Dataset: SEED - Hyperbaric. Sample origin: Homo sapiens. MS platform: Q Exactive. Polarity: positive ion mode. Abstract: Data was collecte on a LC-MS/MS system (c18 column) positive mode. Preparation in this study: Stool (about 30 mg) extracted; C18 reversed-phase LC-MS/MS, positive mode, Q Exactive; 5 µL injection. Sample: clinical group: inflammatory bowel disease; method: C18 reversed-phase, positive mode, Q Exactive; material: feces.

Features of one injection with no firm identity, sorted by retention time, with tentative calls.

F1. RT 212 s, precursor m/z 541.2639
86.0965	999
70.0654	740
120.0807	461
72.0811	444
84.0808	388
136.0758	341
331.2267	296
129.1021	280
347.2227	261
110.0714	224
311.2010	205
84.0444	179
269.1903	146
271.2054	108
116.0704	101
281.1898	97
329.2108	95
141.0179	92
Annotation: By mass alone: 136.0758 C8H10NO+, 129.1021 C6H13N2O+, 120.0807 C8H10N+, 116.0704 C5H10NO2+, 110.0714 C5H8N3+, 86.0965 C5H12N+, 84.0808 C5H10N+, 84.0444 C4H6NO+, 72.0811 C4H10N+, 70.0654 C4H8N+. Often a marker: 136.0758 (tyrosine immonium), 120.0807 (phenylalanine immonium), 110.0714 (histidine immonium); isomers are possible.

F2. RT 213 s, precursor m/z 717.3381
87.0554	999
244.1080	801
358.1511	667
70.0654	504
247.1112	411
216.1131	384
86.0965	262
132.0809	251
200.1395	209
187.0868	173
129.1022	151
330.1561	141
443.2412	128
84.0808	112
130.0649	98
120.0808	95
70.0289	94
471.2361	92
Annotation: By mass alone: 132.0809 C9H10N+, 130.0649 C9H8N+, 129.1022 C6H13N2O+, 120.0808 C8H10N+, 87.0554 C3H7N2O+, 86.0965 C5H12N+, 84.0808 C5H10N+, 70.0654 C4H8N+, 70.0289 C3H4NO+. Often a marker: 86.0965 (leucine or isoleucine immonium), 70.0654 (proline immonium); isomers are possible.

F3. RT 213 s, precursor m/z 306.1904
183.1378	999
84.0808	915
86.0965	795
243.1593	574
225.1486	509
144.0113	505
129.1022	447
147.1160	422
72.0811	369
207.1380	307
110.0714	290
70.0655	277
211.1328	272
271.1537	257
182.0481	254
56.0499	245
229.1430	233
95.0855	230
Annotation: Tentative composition C14H28NO6+. Estimated probability 0.55.
Peak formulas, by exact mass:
- 271.1537 = C14H23O5+ (loss of H2O + NH3)
- 243.1593 = C13H23O4+ (loss of CH5NO2)
- 229.1430 = C12H21O4+ (loss of C2H7NO2)
- 225.1486 = C13H21O3+ (loss of CH7NO3)
- 211.1328 = C12H19O3+ (loss of C2H9NO3)
- 207.1380 = C13H19O2+ (loss of CH9NO4)
- 183.1378 = C11H19O2+ (loss of C3H9NO4)
- 147.1160 = C11H15+ (loss of C3H13NO6)
- 95.0855 = C7H11+
- 86.0965 = C5H12N+
- 84.0808 = C5H10N+
- 72.0811 = C4H10N+
- 70.0655 = C4H8N+
- 56.0499 = C3H6N+

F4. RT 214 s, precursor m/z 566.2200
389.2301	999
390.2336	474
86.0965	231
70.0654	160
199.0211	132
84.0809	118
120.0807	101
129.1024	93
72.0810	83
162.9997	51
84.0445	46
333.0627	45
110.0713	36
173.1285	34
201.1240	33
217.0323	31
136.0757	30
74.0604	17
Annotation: Ion C26H33N5NaO8+, likely [M+Na]+ of C26H33N5O8; structure open. Class: Polypeptides. This ion alone may not settle the call. Estimated probability 0.89.
Peak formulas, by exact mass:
- 389.2301 = C22H30N4NaO+ (loss of C4H3NO7)
- 199.0211 = C6H8NaO6+
- 162.9997 = C6H4NaO4+
- 129.1024 = C6H13N2O+
- 120.0807 = C8H10N+
- 86.0965 = C5H12N+
- 84.0809 = C5H10N+
- 84.0445 = C4H6NO+
- 72.0810 = C4H10N+
- 70.0654 = C4H8N+

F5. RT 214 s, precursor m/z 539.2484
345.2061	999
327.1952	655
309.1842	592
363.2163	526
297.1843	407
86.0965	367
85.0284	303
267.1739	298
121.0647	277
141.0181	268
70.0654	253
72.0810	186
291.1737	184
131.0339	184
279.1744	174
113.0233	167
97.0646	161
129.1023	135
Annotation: Precursor loses C6H8O6 to 363.2163. By mass alone: 131.0339 C5H7O4+, 129.1023 C6H13N2O+, 121.0647 C8H9O+, 113.0233 C5H5O3+, 97.0646 C6H9O+, 86.0965 C5H12N+, 85.0284 C4H5O2+, 72.0810 C4H10N+, 70.0654 C4H8N+. Often a marker: 86.0965 (leucine or isoleucine immonium), 70.0654 (proline immonium); isomers are possible.

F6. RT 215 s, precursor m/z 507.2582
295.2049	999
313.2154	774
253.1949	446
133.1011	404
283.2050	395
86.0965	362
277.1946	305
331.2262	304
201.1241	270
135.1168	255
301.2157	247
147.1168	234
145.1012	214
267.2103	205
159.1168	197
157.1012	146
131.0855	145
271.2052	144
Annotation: Precursor loses C6H8O6 to 331.2262. By mass alone: 159.1168 C12H15+, 157.1012 C12H13+, 147.1168 C11H15+, 145.1012 C11H13+, 135.1168 C10H15+, 133.1011 C10H13+, 131.0855 C10H11+, 86.0965 C5H12N+. Often a marker: 86.0965 (leucine or isoleucine immonium); isomers are possible.

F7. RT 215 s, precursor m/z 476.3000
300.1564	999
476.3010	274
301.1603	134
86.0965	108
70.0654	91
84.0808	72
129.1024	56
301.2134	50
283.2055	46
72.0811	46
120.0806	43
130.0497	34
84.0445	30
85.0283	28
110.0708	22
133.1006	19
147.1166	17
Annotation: By mass alone: 129.1024 C6H13N2O+, 86.0965 C5H12N+, 84.0808 C5H10N+, 70.0654 C4H8N+.

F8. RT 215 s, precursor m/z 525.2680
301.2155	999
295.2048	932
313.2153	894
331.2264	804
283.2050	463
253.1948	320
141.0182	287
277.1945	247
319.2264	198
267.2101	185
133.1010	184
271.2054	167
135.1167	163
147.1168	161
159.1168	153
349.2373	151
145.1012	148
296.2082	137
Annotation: Precursor loses C6H8O6 to 349.2373. By mass alone: 159.1168 C12H15+, 147.1168 C11H15+, 145.1012 C11H13+, 141.0182 C6H5O4+, 135.1167 C10H15+, 133.1010 C10H13+.

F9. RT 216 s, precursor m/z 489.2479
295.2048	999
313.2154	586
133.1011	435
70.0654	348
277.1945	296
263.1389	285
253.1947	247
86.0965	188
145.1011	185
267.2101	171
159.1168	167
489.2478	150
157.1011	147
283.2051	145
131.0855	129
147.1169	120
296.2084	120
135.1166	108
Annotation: Precursor loses C6H8O6 to 313.2154. By mass alone: 159.1168 C12H15+, 157.1011 C12H13+, 147.1169 C11H15+, 145.1011 C11H13+, 135.1166 C10H15+, 133.1011 C10H13+, 131.0855 C10H11+, 86.0965 C5H12N+, 70.0654 C4H8N+. Often a marker: 86.0965 (leucine or isoleucine immonium), 70.0654 (proline immonium); isomers are possible.

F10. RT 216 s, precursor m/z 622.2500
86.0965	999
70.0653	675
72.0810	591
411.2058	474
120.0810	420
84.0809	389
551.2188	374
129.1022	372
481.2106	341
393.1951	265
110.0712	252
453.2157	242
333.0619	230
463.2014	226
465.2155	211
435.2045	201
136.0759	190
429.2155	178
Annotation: By mass alone: 136.0759 C8H10NO+, 129.1022 C6H13N2O+, 120.0810 C8H10N+, 110.0712 C5H8N3+, 86.0965 C5H12N+, 84.0809 C5H10N+, 72.0810 C4H10N+, 70.0653 C4H8N+. Often a marker: 136.0759 (tyrosine immonium), 120.0810 (phenylalanine immonium), 110.0712 (histidine immonium); isomers are possible.

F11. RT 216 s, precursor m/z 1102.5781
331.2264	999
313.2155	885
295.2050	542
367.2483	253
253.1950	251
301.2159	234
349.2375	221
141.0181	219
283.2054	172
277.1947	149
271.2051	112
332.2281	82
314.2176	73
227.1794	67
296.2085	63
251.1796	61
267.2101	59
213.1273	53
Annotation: Tentative composition C54H88NO22+. Estimated probability 0.70.
Peak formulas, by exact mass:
- 367.2483 = C21H35O5+
- 349.2375 = C21H33O4+
- 331.2264 = C21H31O3+
- 313.2155 = C21H29O2+
- 301.2159 = C20H29O2+
- 295.2050 = C21H27O+
- 283.2054 = C20H27O+
- 277.1947 = C21H25+
- 271.2051 = C19H27O+
- 267.2101 = C20H27+
- 253.1950 = C19H25+
- 251.1796 = C19H23+
- 227.1794 = C17H23+
- 213.1273 = C15H17O+
- 141.0181 = C6H5O4+

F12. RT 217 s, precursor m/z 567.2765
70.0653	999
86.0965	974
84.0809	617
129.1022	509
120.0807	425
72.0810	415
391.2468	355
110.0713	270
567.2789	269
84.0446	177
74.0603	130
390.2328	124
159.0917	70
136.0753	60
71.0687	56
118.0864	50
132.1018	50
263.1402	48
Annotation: By mass alone: 159.0917 C10H11N2+, 129.1022 C6H13N2O+, 120.0807 C8H10N+, 110.0713 C5H8N3+, 86.0965 C5H12N+, 84.0809 C5H10N+, 84.0446 C4H6NO+, 74.0603 C3H8NO+, 72.0810 C4H10N+, 70.0653 C4H8N+. Often a marker: 120.0807 (phenylalanine immonium), 110.0713 (histidine immonium), 86.0965 (leucine or isoleucine immonium); isomers are possible.

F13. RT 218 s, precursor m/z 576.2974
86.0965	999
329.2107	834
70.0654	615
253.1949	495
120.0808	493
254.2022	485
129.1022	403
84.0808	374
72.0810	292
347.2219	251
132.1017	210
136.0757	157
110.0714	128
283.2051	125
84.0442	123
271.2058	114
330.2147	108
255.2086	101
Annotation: By mass alone: 136.0757 C8H10NO+, 132.1017 C6H14NO2+, 129.1022 C6H13N2O+, 120.0808 C8H10N+, 110.0714 C5H8N3+, 86.0965 C5H12N+, 84.0808 C5H10N+, 84.0442 C4H6NO+, 72.0810 C4H10N+, 70.0654 C4H8N+. Often a marker: 136.0757 (tyrosine immonium), 120.0808 (phenylalanine immonium), 86.0965 (leucine or isoleucine immonium); isomers are possible.

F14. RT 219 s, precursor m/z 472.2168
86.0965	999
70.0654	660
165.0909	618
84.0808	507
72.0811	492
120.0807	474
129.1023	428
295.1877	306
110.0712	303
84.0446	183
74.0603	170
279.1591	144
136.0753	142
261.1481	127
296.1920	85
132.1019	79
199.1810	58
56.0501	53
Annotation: By mass alone: 132.1019 C6H14NO2+, 129.1023 C6H13N2O+, 120.0807 C8H10N+, 110.0712 C5H8N3+, 86.0965 C5H12N+, 84.0808 C5H10N+, 84.0446 C4H6NO+, 74.0603 C3H8NO+, 72.0811 C4H10N+, 70.0654 C4H8N+, 56.0501 C3H6N+. Often a marker: 120.0807 (phenylalanine immonium), 110.0712 (histidine immonium), 86.0965 (leucine or isoleucine immonium); isomers are possible.

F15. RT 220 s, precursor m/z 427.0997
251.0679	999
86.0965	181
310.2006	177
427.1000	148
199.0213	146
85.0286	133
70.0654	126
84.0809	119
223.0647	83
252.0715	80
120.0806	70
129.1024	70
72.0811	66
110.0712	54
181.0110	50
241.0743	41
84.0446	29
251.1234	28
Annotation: Precursor loses C6H8O6 to 251.0679. By mass alone: 129.1024 C6H13N2O+, 120.0806 C8H10N+, 110.0712 C5H8N3+, 86.0965 C5H12N+, 85.0286 C4H5O2+, 84.0809 C5H10N+, 72.0811 C4H10N+, 70.0654 C4H8N+. Often a marker: 86.0965 (leucine or isoleucine immonium); isomers are possible.

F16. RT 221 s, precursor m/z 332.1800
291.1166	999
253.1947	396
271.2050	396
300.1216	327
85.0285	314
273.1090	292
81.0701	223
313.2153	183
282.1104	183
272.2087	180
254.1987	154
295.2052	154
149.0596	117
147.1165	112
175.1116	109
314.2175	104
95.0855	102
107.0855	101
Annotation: By mass alone: 147.1165 C11H15+, 107.0855 C8H11+, 95.0855 C7H11+, 85.0285 C4H5O2+, 81.0701 C6H9+.

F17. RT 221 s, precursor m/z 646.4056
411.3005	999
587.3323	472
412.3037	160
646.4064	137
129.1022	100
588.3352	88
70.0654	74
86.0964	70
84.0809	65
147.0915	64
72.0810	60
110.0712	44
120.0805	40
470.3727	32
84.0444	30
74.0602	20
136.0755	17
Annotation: Formula candidates: C35H56N3O8+ (score 0.49, explains 86%). Precursor loses C3H9N to 587.3323. By mass alone: 147.0915 C9H11N2+, 129.1022 C6H13N2O+, 86.0964 C5H12N+, 84.0809 C5H10N+, 72.0810 C4H10N+, 70.0654 C4H8N+.

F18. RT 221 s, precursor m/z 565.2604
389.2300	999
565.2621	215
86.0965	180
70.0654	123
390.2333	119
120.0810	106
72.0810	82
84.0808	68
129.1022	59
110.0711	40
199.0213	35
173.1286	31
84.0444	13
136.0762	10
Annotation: Precursor loses C6H8O6 to 389.2300. By mass alone: 129.1022 C6H13N2O+, 120.0810 C8H10N+, 86.0965 C5H12N+, 84.0808 C5H10N+, 72.0810 C4H10N+, 70.0654 C4H8N+. Often a marker: 86.0965 (leucine or isoleucine immonium); isomers are possible.

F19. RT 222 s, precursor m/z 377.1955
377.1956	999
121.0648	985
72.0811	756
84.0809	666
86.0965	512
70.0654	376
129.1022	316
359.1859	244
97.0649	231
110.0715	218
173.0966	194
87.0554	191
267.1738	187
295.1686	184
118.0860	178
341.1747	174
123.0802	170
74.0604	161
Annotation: Formula candidates: C22H25N4O2+ (score 0.09, explains 100%). Precursor loses H2O to 359.1859, 2 H2O to 341.1747. By mass alone: 129.1022 C6H13N2O+, 123.0802 C8H11O+, 121.0648 C8H9O+, 118.0860 C5H12NO2+, 110.0715 C5H8N3+, 97.0649 C6H9O+, 87.0554 C3H7N2O+, 86.0965 C5H12N+, 84.0809 C5H10N+, 74.0604 C3H8NO+, 72.0811 C4H10N+, 70.0654 C4H8N+. Often a marker: 110.0715 (histidine immonium), 86.0965 (leucine or isoleucine immonium), 84.0809 (lysine or pipecolate immonium); isomers are possible.

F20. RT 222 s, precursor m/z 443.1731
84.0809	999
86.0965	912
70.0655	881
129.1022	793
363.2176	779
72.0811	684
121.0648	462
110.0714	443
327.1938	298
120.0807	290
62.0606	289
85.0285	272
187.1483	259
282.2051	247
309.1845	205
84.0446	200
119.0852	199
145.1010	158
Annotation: Precursor loses SO3 to 363.2176. By mass alone: 145.1010 C11H13+, 129.1022 C6H13N2O+, 121.0648 C8H9O+, 120.0807 C8H10N+, 119.0852 C9H11+, 110.0714 C5H8N3+, 86.0965 C5H12N+, 85.0285 C4H5O2+, 84.0809 C5H10N+, 84.0446 C4H6NO+, 72.0811 C4H10N+, 70.0655 C4H8N+, 62.0606 C2H8NO+. Often a marker: 120.0807 (phenylalanine immonium), 110.0714 (histidine immonium), 86.0965 (leucine or isoleucine immonium); isomers are possible.

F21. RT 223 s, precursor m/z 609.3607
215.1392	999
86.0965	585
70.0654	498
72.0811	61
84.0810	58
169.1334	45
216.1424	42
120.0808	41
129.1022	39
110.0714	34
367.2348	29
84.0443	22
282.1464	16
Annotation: Tentative composition C29H49N6O8+. Estimated probability 0.80.
Peak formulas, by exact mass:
- 215.1392 = C10H19N2O3+
- 169.1334 = C9H17N2O+
- 120.0808 = C8H10N+
- 86.0965 = C5H12N+
- 84.0810 = C5H10N+
- 72.0811 = C4H10N+
- 70.0654 = C4H8N+

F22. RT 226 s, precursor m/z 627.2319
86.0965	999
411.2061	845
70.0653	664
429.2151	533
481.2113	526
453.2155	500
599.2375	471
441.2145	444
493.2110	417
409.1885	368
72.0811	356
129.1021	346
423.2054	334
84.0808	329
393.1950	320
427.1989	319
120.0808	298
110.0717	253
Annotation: Precursor loses CO to 599.2375. By mass alone: 129.1021 C6H13N2O+, 120.0808 C8H10N+, 86.0965 C5H12N+, 84.0808 C5H10N+, 72.0811 C4H10N+, 70.0653 C4H8N+. Often a marker: 120.0808 (phenylalanine immonium), 86.0965 (leucine or isoleucine immonium), 84.0808 (lysine or pipecolate immonium); isomers are possible.

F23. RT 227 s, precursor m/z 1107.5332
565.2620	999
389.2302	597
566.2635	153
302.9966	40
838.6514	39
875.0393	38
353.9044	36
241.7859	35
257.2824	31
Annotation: Tentative composition C54H84NaO22+. This ion alone may not settle the call. Much of the strong signal is not assigned to this ion.

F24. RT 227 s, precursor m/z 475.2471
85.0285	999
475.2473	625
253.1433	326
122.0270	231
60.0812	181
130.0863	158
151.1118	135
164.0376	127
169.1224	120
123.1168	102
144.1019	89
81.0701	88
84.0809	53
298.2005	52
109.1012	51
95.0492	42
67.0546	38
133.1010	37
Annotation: Ion C22H39N2O7S+, likely [M+H]+ of C22H38N2O7S; structure open. Estimated probability 0.79.
Structure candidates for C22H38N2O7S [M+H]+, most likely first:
- 0.15 CCCCCC=CC(CC(=O)OC(CC(=O)[O-])C[N+](C)(C)C)SCC(NC(C)=O)C(=O)O (in silico)
- 0.85 something else
Peak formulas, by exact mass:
- 475.2473 = C22H39N2O7S+ precursor
- 298.2005 = C16H28NO4+ (loss of C6H11NO3S)
- 253.1433 = C14H21O4+
- 169.1224 = C10H17O2+
- 164.0376 = C5H10NO3S+
- 151.1118 = C10H15O+
- 144.1019 = C7H14NO2+
- 130.0863 = C6H12NO2+
- 123.1168 = C9H15+
- 122.0270 = C3H8NO2S+
- 109.1012 = C8H13+
- 95.0492 = C6H7O+
- 85.0285 = C4H5O2+
- 84.0809 = C5H10N+
- 81.0701 = C6H9+
- 60.0812 = C3H10N+

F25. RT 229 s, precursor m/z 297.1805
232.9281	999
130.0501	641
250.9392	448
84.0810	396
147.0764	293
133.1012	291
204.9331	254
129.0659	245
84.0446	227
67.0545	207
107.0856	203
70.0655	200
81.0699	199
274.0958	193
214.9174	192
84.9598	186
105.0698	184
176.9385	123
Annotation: Ion C15H25N2O4+, likely [M+H]+ of C15H24N2O4; structure open. Class: Carboxylic acids and derivatives. Estimated probability 0.81.
Peak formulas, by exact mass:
- 147.0764 = C5H11N2O3+ (loss of C10H14O)
- 133.1012 = C10H13+ (loss of C5H12N2O4)
- 130.0501 = C5H8NO3+ (loss of C10H17NO)
- 129.0659 = C5H9N2O2+ (loss of C10H16O2)
- 107.0856 = C8H11+ (loss of C7H14N2O4)
- 105.0698 = C8H9+ (loss of C7H16N2O4)
- 84.0810 = C5H10N+
- 84.0446 = C4H6NO+
- 81.0699 = C6H9+
- 70.0655 = C4H8N+
- 67.0545 = C5H7+
